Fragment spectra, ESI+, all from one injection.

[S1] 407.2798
(55.0548,11) = C4H7+
(67.0547,23) = C5H7+
(69.0704,15) = C5H9+
(79.0545,15) = C6H7+
(81.0702,51) = C6H9+
(83.0859,12) = C6H11+
(91.0544,19) = C7H7+
(93.0701,27) = C7H9+
(95.0493,19) = C6H7O+
(95.0856,27) = C7H11+
(97.0650,8) = C6H9O+
(105.0699,26) = C8H9+
(107.0856,15) = C8H11+
(109.1015,10) = C8H13+
(117.0700,15) = C9H9+
(119.0857,27) = C9H11+
(121.1013,21)
(131.0854,31) = C10H11+
(133.1012,22) = C10H13+
(135.1172,10) = C10H15+
(143.0857,10) = C11H11+
(145.1011,20) = C11H13+
(147.1170,17) = C11H15+
(149.1331,9) = C11H17+
(155.0859,8) = C12H11+
(159.1174,16) = C12H15+
(171.1167,11) = C13H15+
(183.1176,11) = C14H15+
(195.1377,7) = C12H19O2+
(247.1702,8) = C16H23O2+
(251.1642,21) = C15H23O3+
(335.2359,10)
(343.2631,14) = C23H35O2+ (loss of CH2O2 + H2O)
(353.2493,25) = C24H33O2+ (loss of 3 H2O)
(371.2586,53) = C24H35O3+ (loss of 2 H2O)
(389.2693,100) = C24H37O4+ (loss of H2O)
Assignment: Likely formula C24H38O5 ([M+H]+, ion C24H39O5+). Likely class: Steroids and steroid derivatives. Estimated probability 0.83. It comes off at 8.2 min.
Possible structures for C24H38O5 [M+H]+ (probability): CC(CCC(=O)O)C1CCC2C3C(=O)C(O)C4CC(O)CCC4(C)C3CCC12C, p=0.05; 3alpha,12beta-Dihydroxy-11-oxo-5beta-cholan-24-oic Acid, CC(CCC(=O)O)C1CCC2C3CCC4CC(O)CCC4(C)C3C(=O)C(O)C12C, p=0.04; CC(CCC(=O)O)C1CCC2C3C(=O)CC4CC(O)CCC4(C)C3C(O)CC12C, p=0.03; CC12CCC(O)CC1C(=O)CC1C2CCC2(C)C(C(CO)CCC(=O)O)CCC12 (in silico), p=0.03; none of these, p=0.85

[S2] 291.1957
(55.0549,15) = C4H7+
(67.0547,29) = C5H7+
(69.0704,16) = C5H9+
(79.0546,23) = C6H7+
(81.0703,40) = C6H9+
(83.0858,20) = C6H11+
(85.0652,9) = C5H9O+
(91.0543,31) = C7H7+
(93.0702,33) = C7H9+
(95.0496,15) = C6H7O+
(95.0858,37) = C7H11+
(97.1015,16) = C7H13+
(99.0439,9) = C5H7O2+
(105.0701,36) = C8H9+
(107.0856,70) = C8H11+
(109.0651,9) = C7H9O+
(109.1014,24) = C8H13+
(117.0701,17) = C9H9+
(119.0859,30) = C9H11+
(121.1014,34)
(125.0965,22) = C8H13O+
(131.0857,27) = C10H11+
(133.1015,46) = C10H13+
(135.1175,11) = C10H15+
(137.0962,24) = C9H13O+
(145.1017,24) = C11H13+
(147.1169,29) = C11H15+
(149.0965,24) = C10H13O+
(159.1164,25) = C12H15+
(161.1336,8) = C12H17+
(163.1121,15) = C11H15O+
(171.1170,15) = C13H15+
(173.1332,17) = C13H17+
(183.1168,8)
(257.1898,16)
(275.2011,100)
Assignment: Ion formula C18H27O3+; adduct and structure open. Estimated probability 1.00. It comes off at 10.2 min.

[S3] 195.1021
(67.0547,11) = C5H7+
(68.9430,4)
(71.9406,6)
(79.0546,10) = C6H7+
(81.0703,16) = C6H9+
(89.0599,6)
(91.0544,10) = C7H7+
(93.0701,16) = C7H9+
(95.0856,7) = C7H11+
(103.0546,6) = C8H7+ (loss of C3H8O3)
(105.0700,8) = C8H9+ (loss of C3H6O3)
(107.0493,100) = C7H7O+ (loss of C4H8O2)
(109.9586,6)
(112.9669,33)
(113.9637,7)
(117.0699,10) = C9H9+ (loss of C2H6O3)
(119.0494,14) = C8H7O+ (loss of C3H8O2)
(127.9795,10)
(128.9507,6)
(130.9774,5)
(133.0655,6) = C9H9O+ (loss of C2H6O2)
(133.1015,9) = C10H13+ (loss of CH2O3)
(135.0806,44) = C9H11O+ (loss of C2H4O2)
(135.1171,11)
(138.0665,8)
(139.0056,6)
(149.1327,8)
(154.0289,9)
(154.0628,5)
(159.1171,8)
(163.0336,5)
(163.0757,93) = C10H11O2+ (loss of CH4O)
(167.0705,61) = C9H11O3+ (loss of C2H4)
(177.1277,7)
(180.0786,11) = C10H12O3+•
(195.1021,81) = C11H15O3+ (precursor)
Assignment: [M+H]+ of C11H14O3; best candidate, uncertain: 2,6-Dimethoxy-4-(1-propenyl)phenol, CC=Cc1cc(OC)c(O)c(OC)c1. Estimated probability 0.64. It comes off at 4.6 min.
Possible structures for C11H14O3 [M+H]+ (probability): 2,6-Dimethoxy-4-(1-propenyl)phenol, CC=Cc1cc(OC)c(O)c(OC)c1, p=0.64; COc1cc2c(c(OC)c1O)CCC2, p=0.04; none of these, p=0.32

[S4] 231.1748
(55.0550,11) = C4H7+
(57.0707,14) = C4H9+
(69.0703,26) = C5H9+
(71.0861,4) = C5H11+
(79.0544,4) = C6H7+
(81.0704,16) = C6H9+
(83.0860,15) = C6H11+
(93.0704,11) = C7H9+
(95.0859,17) = C7H11+
(97.0652,8) = C6H9O+
(97.1012,18) = C7H13+
(101.0599,5)
(107.0862,11) = C8H11+
(109.1017,8) = C8H13+
(111.0812,6) = C7H11O+
(119.0864,5) = C9H11+
(121.1014,25)
(125.0966,7) = C8H13O+
(135.1172,22) = C10H15+ (loss of C6H8O)
(139.1122,8) = C9H15O+ (loss of C7H8)
(147.1178,9) = C11H15+ (loss of C5H8O)
(149.0966,8) = C10H13O+ (loss of C6H10)
(153.1280,5) = C10H17O+ (loss of C6H6)
(157.1019,9) = C12H13+ (loss of C4H10O)
(161.0964,22) = C11H13O+ (loss of C5H10)
(175.1122,21) = C12H15O+ (loss of C4H8)
(177.1639,33) = C13H21+ (loss of C3H2O)
(189.1279,6) = C13H17O+ (loss of C3H6)
(195.1749,11)
(203.1810,6)
(213.1641,10) = C16H21+ (loss of H2O)
(231.1747,100) = C16H23O+ (precursor)
Assignment: Ion formula C16H23O+; adduct and structure open. This scan alone may not settle the call. Estimated probability 0.96. It comes off at 9.5 min.

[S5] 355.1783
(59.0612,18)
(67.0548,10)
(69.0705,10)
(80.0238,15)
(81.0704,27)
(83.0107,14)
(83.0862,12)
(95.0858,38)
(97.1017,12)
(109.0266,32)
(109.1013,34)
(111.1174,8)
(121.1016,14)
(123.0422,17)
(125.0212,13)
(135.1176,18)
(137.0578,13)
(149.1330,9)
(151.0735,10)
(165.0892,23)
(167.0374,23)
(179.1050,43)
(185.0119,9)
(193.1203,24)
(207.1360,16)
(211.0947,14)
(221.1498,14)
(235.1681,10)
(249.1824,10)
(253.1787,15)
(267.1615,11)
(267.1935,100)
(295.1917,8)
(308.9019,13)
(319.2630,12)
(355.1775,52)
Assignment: Small ions: 149.1330 C11H17+, 135.1176 C10H15+, 111.1174 C8H15+, 109.1013 C8H13+, 97.1017 C7H13+, 95.0858 C7H11+, 83.0862 C6H11+, 81.0704 C6H9+, 69.0705 C5H9+, 67.0548 C5H7+. It comes off at 11.2 min.

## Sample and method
MS platform: Q Exactive
Material: Lettuce
Extract: methanol-water 4:1
Method: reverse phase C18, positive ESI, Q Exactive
Title: Burger ingredients common human diet
